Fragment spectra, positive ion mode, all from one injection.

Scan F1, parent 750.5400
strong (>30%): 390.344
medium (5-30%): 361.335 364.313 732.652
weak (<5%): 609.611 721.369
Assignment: Best ion formula, uncertain: C43H77NO7P+. This scan alone may not settle the call. RT = 1224 s

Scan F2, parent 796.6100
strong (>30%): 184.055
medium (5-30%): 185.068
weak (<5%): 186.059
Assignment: Best ion formula, uncertain: C46H85NO7P+. What was isolated is the M+2 isotope of that ion. RT = 1214 s

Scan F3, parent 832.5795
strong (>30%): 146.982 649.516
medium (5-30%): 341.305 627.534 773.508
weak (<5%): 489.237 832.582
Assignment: Tentatively the lipid PC 38:4 (C46H84NO8P, [M+Na]+). Confidence 0.50. RT = 1242 s.
Peaks: 832.582: C46H84NNaO8P+ precursor | 773.508: C43H75NaO8P+ (C3H9N lost) | 627.534: C41H71O4+ | 489.237: C25H39NaO6P+ | 341.305: C21H41O3+ | 146.982: C2H5NaO4P+

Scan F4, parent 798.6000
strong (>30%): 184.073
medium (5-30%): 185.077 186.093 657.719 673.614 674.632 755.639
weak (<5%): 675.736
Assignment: Best ion formula, uncertain: C45H85NO8P+. Likely class: Glycerophospholipids. This scan alone may not settle the call. Confidence 0.84. RT = 1210 s.
Peaks: 184.073: C5H15NO4P+

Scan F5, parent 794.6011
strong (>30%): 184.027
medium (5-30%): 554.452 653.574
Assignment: Best ion formula, uncertain: C46H85NO7P+. This scan alone may not settle the call. Much of the strong signal is not assigned to this ion. RT = 1266 s

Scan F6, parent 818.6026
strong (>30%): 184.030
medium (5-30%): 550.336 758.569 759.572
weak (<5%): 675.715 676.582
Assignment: Probably PC O-40:7, C48H84NO7P, as [M+H]+. This scan alone may not settle the call. Confidence 0.84. RT = 1268 s

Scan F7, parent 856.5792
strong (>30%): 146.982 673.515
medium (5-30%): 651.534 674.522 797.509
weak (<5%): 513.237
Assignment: Tentatively the lipid PC 40:6 (C48H84NO8P, [M+Na]+). Confidence 0.61. RT = 1216 s.
Peaks: 797.509: C45H75NaO8P+ (C3H9N lost) | 674.522: C39H74NNaO4P+ | 651.534: C43H71O4+ | 513.237: C27H39NaO6P+ | 146.982: C2H5NaO4P+

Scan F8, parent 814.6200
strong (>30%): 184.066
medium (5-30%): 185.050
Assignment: Ion formula C46H87NO8P+; adduct and structure open. What was isolated is the M+2 isotope of that ion. RT = 1263 s

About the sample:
Species: Homo sapiens
Acquired on: LTQ Velos ETD
Run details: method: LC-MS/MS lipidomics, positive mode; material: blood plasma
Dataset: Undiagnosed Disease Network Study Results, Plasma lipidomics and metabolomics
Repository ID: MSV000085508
